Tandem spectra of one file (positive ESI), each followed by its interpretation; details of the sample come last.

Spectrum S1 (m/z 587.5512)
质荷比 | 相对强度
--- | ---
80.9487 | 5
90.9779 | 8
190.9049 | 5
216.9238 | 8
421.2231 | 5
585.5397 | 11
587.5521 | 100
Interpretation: Reads as inorganic or metal-containing ion. RT 11.7 min.

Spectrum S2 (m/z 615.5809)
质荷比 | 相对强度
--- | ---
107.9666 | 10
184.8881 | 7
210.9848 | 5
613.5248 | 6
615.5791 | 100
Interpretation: Reads as inorganic or metal-containing ion. RT 11.9 min.

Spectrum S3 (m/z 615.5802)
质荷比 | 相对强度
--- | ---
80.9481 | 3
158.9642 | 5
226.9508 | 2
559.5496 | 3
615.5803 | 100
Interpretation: Composition C38H76N2NaO2+; not identified further. Another ion of the same compound would help confirm this. RT 12.0 min.

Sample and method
Organism or sample type: Acinonyx jubatus
Mass spectrometer: maXis
This injection: health: healthy; treatment: pre-transition diet; material: feces
Data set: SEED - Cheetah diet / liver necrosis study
